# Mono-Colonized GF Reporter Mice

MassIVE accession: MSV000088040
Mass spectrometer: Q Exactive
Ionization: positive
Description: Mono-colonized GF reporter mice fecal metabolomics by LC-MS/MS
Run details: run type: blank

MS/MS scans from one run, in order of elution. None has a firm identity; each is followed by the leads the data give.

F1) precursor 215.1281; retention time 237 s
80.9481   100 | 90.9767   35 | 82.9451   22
Likely inorganic or metal-containing ion.

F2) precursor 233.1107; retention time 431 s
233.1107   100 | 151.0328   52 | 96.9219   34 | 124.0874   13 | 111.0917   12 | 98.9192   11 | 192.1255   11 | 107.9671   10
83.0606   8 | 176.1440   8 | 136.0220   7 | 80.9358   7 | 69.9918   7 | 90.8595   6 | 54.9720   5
Tentative composition C13H17N2S+. This spectrum alone may not be enough to confirm it.

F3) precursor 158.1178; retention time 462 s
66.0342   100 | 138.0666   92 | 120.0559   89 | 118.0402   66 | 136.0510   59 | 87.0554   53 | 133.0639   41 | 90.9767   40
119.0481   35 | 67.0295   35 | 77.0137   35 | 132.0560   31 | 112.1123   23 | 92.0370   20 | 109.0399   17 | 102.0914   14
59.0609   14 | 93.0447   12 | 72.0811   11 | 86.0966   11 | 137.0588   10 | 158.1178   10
Tentative composition C8H16NO2+. This spectrum alone may not be enough to confirm it. Much of the strong signal is not assigned to this ion.

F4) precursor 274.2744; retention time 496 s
274.2742   100 = C16H36NO2+ precursor | 88.0759   10 = C4H10NO+ | 106.0864   6 = C4H12NO2+ | 256.2637   6 = C16H34NO+ (H2O lost) | 234.1466   4 | 70.0656   4 = C4H8N+ | 140.0688   2 | 99.0766   2
57.0098   2 | 123.0809   2 | 138.0004   2 | 102.0912   2 = C5H12NO+ | 84.0710   2 | 78.8891   2 | 55.0316   2 | 60.0021   2
57.0704   2 = C4H9+
Tentatively Lauryldiethanolamine, CCCCCCCCCCCCN(CCO)CCO or a related isomer (C16H35NO2, [M+H]+).
Possible structures (probability): Lauryldiethanolamine, CCCCCCCCCCCCN(CCO)CCO as [M+H]+ 0.43 | Palmitic acid, CCCCCCCCCCCCCCCC(=O)O as [M+NH4]+ 0.32 | something else 0.25
